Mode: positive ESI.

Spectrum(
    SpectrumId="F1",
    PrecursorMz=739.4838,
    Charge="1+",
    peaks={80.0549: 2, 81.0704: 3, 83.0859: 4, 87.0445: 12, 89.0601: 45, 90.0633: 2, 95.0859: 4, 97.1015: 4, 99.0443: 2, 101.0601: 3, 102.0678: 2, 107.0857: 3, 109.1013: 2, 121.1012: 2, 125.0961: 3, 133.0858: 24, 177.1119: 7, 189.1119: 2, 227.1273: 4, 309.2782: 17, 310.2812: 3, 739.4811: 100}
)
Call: Low-mass fragments fit 95.0859 C7H11+, 89.0601 C4H9O2+, 87.0445 C4H7O2+. Possible markers: 89.0601 (polyethylene glycol unit). Tentative formulas, best first: C37H71O14+ 0.52. The first would be C37H70O14 as [M+H]+. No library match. RT = 304 s

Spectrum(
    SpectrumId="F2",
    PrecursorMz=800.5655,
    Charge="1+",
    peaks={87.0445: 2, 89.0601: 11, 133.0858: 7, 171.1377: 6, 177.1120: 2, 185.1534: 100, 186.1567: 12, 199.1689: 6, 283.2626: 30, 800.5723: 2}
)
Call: Low-mass fragments fit 89.0601 C4H9O2+. No confident formula. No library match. RT = 347 s

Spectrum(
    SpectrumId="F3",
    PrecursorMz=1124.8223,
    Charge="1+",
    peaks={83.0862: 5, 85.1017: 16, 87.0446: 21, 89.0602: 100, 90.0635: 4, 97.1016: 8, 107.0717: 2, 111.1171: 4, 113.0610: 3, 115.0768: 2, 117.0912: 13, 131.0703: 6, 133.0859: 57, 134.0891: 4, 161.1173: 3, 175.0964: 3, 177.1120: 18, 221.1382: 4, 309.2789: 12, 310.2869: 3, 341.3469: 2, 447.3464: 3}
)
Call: Tentatively CCCCCCCCCCCCCCCCCCOCCOCCOCCOCCOCCOCCOCCOCCOCCOCCOCCOCCOCCOCCOCCOCCOCCOCCOCCO or a related isomer (C56H114O20, [M+NH4]+). RT = 374 s.
Candidates for C56H114O20 [M+NH4]+, with the chance of each: CCCCCCCCCCCCCCCCCCOCCOCCOCCOCCOCCOCCOCCOCCOCCOCCOCCOCCOCCOCCOCCOCCOCCOCCOCCO 41%; not listed 59%

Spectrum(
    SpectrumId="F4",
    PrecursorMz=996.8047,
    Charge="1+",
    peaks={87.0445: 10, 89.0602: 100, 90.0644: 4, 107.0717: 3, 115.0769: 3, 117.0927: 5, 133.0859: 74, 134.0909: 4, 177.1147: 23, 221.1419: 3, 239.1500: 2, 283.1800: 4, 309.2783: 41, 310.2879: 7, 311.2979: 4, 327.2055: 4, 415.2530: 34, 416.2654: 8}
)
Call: Low-mass fragments fit 89.0602 C4H9O2+, 87.0445 C4H7O2+. Possible markers: 89.0602 (polyethylene glycol unit). No confident formula. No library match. RT = 432 s

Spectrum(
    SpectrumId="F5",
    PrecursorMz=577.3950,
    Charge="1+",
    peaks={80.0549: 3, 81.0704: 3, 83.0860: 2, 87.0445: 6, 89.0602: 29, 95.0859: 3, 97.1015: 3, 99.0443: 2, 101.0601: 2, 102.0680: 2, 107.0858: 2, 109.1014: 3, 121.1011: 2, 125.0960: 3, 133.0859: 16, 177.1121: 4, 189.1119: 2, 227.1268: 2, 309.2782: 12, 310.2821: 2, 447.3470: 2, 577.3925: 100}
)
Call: Low-mass fragments fit 95.0859 C7H11+, 89.0602 C4H9O2+, 87.0445 C4H7O2+. Possible markers: 89.0602 (polyethylene glycol unit). Tentative formulas, best first: C30H57O10+ 0.64. The first would be C30H56O10 as [M+H]+. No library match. RT = 308 s

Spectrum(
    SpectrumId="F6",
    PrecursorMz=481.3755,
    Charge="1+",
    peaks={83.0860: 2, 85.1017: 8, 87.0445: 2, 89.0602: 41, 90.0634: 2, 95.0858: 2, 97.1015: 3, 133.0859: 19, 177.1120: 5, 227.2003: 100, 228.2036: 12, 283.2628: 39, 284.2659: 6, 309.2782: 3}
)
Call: C25H53O8+; most likely C25H52O8 as [M+H]+. No structure assigned. Likely class: Organooxygen compounds. RT = 324 s.
Candidates for C25H52O8 [M+H]+, with the chance of each: CCCCCCCCCCCOCCOCCOCCOCCOCCOCCOCCO 34%; not listed 66%

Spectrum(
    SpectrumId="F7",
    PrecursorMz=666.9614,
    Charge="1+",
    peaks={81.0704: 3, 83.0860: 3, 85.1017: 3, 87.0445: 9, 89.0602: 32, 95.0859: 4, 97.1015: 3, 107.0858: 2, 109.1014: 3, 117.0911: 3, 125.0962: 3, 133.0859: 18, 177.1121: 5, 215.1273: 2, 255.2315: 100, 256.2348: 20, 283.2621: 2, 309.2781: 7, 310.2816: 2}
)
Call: Low-mass fragments fit 89.0602 C4H9O2+, 87.0445 C4H7O2+. Possible markers: 89.0602 (polyethylene glycol unit). No confident formula. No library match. RT = 338 s

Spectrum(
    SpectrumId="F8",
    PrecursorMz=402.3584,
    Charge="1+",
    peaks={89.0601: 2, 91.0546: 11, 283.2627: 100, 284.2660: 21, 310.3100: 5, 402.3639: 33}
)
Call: Tentatively 2-hexadecanoyloxyethyl-bis(2-hydroxyethyl)-methylazanium, CCCCCCCCCCCCCCCC(=O)OCC[N+](C)(CCO)CCO or a related isomer (C23H48NO4, [M]+). RT = 326 s.
Candidates, with the chance of each: 2-hexadecanoyloxyethyl-bis(2-hydroxyethyl)-methylazanium, CCCCCCCCCCCCCCCC(=O)OCC[N+](C)(CCO)CCO as [M]+ 69%; 2-[2-[2-(methylamino)ethoxy]ethoxy]ethyl hexadecanoate, CCCCCCCCCCCCCCCC(=O)OCCOCCOCCNC as [M+H]+ 3%; not listed 28%

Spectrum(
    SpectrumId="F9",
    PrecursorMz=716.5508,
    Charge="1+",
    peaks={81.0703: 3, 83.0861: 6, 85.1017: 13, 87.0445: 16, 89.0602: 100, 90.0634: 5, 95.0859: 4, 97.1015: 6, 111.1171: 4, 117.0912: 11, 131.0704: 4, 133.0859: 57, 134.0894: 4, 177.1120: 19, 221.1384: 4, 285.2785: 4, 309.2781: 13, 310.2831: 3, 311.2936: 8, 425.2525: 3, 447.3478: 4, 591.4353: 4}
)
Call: C36H78NO12+; most likely C36H74O12 as [M+NH4]+. No structure assigned. RT = 367 s.
Candidates for C36H74O12 [M+NH4]+, with the chance of each: CCCCCCCCCCCCCCOCCOCCOCCOCCOCCOCCOCCOCCOCCOCCOCCO 14%; not listed 86%

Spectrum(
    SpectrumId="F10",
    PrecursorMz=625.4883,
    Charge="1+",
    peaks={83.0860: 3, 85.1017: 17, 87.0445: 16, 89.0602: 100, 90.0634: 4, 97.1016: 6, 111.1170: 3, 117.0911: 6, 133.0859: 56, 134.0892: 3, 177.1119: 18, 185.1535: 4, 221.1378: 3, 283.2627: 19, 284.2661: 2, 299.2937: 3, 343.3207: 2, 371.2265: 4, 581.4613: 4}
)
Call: Tentatively CCCCCCCCCCCCCCCOCCOCCOCCOCCOCCOCCOCCOCCOCCO or a related isomer (C33H68O10, [M+H]+). Likely class: Organooxygen compounds. RT = 352 s.
Candidates for C33H68O10 [M+H]+, with the chance of each: CCCCCCCCCCCCCCCOCCOCCOCCOCCOCCOCCOCCOCCOCCO 37%; not listed 63%

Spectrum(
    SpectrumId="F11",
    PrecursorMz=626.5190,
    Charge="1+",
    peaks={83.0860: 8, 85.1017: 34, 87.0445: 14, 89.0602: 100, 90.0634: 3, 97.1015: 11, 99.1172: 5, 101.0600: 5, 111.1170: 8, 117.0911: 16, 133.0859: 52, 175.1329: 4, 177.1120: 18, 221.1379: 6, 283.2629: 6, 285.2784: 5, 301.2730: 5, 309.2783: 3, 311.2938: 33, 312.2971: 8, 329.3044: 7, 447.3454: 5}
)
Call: C33H72NO9+; most likely C33H68O9 as [M+NH4]+. No structure assigned. Likely class: Organooxygen compounds. A better scan would help confirm this. RT = 361 s

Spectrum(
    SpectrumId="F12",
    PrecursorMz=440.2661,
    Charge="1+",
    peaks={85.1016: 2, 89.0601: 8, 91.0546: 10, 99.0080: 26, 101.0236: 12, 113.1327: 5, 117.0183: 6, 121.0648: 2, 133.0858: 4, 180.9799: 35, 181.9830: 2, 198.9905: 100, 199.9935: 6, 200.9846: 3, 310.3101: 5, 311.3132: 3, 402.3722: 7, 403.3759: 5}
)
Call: [M+NH4]+ of C20H38O7S; best candidate, uncertain: Docusate, CCCCC(CC)COC(=O)CC(C(=O)OCC(CC)CCCC)S(=O)(=O)O. Likely class: Fatty Acyls. RT = 322 s.
Candidates for C20H38O7S [M+NH4]+, with the chance of each: Docusate, CCCCC(CC)COC(=O)CC(C(=O)OCC(CC)CCCC)S(=O)(=O)O 63%; 1,4-di(octan-3-yloxy)-1,4-dioxobutane-2-sulfonic acid, CCCCCC(CC)OC(=O)CC(C(=O)OC(CC)CCCCC)S(=O)(=O)O 4%; 1,4-dioctoxy-1,4-dioxobutane-2-sulfonic acid, CCCCCCCCOC(=O)CC(C(=O)OCCCCCCCC)S(=O)(=O)O 3%; not listed 30%

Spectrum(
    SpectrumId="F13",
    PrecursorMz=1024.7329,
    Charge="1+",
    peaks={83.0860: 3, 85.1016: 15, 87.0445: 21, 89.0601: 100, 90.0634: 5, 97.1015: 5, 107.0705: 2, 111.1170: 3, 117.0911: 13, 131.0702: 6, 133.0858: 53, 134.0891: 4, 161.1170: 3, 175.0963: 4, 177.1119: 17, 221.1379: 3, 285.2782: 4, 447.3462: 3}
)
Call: Tentatively CCCCCCCCCCCCCCOCCOCCOCCOCCOCCOCCOCCOCCOCCOCCOCCOCCOCCOCCOCCOCCOCCOCCO or a related isomer (C50H102O19, [M+NH4]+). RT = 341 s.
Candidates for C50H102O19 [M+NH4]+, with the chance of each: CCCCCCCCCCCCCCOCCOCCOCCOCCOCCOCCOCCOCCOCCOCCOCCOCCOCCOCCOCCOCCOCCOCCO 33%; not listed 67%

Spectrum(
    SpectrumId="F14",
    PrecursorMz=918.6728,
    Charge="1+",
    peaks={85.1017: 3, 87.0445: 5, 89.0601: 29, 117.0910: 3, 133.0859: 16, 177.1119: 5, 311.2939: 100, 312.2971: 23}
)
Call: Likely CCCCCCCCCCCCCCCCCC(=O)OCCOCCOCCOCCOCCOCCOCCOCCOCCOCCOCCOCCOCCOCCO or a close isomer (C46H92O16, [M+NH4]+). Likely class: Fatty Acyls. RT = 361 s.
Candidates for C46H92O16 [M+NH4]+, with the chance of each: CCCCCCCCCCCCCCCCCC(=O)OCCOCCOCCOCCOCCOCCOCCOCCOCCOCCOCCOCCOCCOCCO 70%; not listed 30%

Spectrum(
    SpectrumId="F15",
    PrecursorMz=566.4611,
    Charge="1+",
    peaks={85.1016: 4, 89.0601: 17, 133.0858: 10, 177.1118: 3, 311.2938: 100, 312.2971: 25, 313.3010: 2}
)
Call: Likely CCCCCCCCCCCCCCCCCC(=O)OCCOCCOCCOCCOCCOCCO or a close isomer (C30H60O8, [M+NH4]+). Likely class: Fatty Acyls. RT = 365 s.
Candidates for C30H60O8 [M+NH4]+, with the chance of each: CCCCCCCCCCCCCCCCCC(=O)OCCOCCOCCOCCOCCOCCO 71%; not listed 29%

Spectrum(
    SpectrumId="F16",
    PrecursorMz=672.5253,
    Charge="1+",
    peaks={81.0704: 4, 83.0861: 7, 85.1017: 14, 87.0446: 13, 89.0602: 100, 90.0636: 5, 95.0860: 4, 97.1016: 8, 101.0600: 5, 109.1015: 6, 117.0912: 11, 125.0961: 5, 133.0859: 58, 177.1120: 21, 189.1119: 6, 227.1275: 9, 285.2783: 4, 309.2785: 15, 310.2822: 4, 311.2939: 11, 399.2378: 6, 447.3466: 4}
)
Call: C34H74NO11+; most likely C34H70O11 as [M+NH4]+. No structure assigned. Likely class: Organooxygen compounds. RT = 370 s.
Candidates for C34H70O11 [M+NH4]+, with the chance of each: CCCCCCCCCCCCCCOCCOCCOCCOCCOCCOCCOCCOCCOCCOCCO 23%; not listed 77%

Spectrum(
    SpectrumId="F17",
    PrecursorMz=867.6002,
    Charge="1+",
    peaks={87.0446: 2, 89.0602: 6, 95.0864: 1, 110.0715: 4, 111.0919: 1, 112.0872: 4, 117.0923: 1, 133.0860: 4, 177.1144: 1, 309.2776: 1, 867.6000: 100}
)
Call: Low-mass fragments fit 112.0872 C5H10N3+, 110.0715 C5H8N3+, 89.0602 C4H9O2+. Possible markers: 110.0715 (histidine immonium), 89.0602 (polyethylene glycol unit). No confident formula. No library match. RT = 350 s

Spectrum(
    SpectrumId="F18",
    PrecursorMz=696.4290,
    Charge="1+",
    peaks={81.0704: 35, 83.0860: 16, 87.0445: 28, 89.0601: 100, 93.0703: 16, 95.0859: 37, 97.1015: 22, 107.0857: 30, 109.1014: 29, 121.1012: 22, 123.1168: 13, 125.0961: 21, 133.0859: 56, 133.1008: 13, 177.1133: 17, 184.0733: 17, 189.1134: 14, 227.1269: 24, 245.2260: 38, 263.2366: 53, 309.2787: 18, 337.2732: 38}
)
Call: Low-mass fragments fit 95.0859 C7H11+, 89.0601 C4H9O2+, 81.0704 C6H9+. Possible markers: 89.0601 (polyethylene glycol unit). No confident formula. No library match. RT = 300 s

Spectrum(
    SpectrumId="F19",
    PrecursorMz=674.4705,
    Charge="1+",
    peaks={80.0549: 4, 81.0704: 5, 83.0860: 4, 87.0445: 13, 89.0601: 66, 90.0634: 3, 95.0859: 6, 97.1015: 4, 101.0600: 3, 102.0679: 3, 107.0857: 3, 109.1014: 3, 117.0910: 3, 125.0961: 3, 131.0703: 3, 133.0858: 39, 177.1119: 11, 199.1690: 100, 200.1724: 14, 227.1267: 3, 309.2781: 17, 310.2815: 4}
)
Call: Tentative composition C32H68NO13+. This ion alone may not settle the call. RT = 306 s

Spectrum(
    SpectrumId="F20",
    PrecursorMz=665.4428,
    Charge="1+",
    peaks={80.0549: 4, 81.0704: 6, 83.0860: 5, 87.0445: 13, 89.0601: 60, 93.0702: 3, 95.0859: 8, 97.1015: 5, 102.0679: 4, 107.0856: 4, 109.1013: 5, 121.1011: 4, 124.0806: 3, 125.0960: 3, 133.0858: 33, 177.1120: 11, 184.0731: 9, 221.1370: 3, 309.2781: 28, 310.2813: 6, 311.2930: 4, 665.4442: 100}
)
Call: C32H66NaO12+; most likely C32H66O12 as [M+Na]+. No structure assigned. Likely class: Organooxygen compounds. This ion alone may not settle the call. RT = 315 s

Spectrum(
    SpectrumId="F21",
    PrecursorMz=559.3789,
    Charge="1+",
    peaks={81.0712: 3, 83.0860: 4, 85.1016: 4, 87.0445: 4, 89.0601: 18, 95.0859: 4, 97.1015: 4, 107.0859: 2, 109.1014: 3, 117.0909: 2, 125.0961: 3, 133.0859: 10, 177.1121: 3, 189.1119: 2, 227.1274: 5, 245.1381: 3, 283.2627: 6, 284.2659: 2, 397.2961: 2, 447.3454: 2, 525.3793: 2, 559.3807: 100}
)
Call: Low-mass fragments fit 95.0859 C7H11+, 89.0601 C4H9O2+, 85.1016 C6H13+. Possible markers: 89.0601 (polyethylene glycol unit). No confident formula. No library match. RT = 340 s

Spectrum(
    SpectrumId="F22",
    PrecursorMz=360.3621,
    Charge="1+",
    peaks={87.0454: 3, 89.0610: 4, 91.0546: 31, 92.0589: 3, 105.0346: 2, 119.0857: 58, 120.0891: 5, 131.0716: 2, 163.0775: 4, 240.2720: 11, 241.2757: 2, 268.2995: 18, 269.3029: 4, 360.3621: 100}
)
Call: Cetalkonium, CCCCCCCCCCCCCCCC[N+](C)(C)Cc1ccccc1 or a close isomer (C25H46N, [M]+). Likely class: Benzene and substituted derivatives. A better scan would help confirm this. RT = 414 s.
Candidates for C25H46N [M]+, with the chance of each: Cetalkonium, CCCCCCCCCCCCCCCC[N+](C)(C)Cc1ccccc1 90%; not listed 10%

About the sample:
Source given for the study: environmental samples
MS platform: Q Exactive
Extract: 50% ethanol swab
Setting: roommates apartment
Material: surface swab
Title: MS Human Habitat Group 4
Tags: Room, floor, furniture, environment
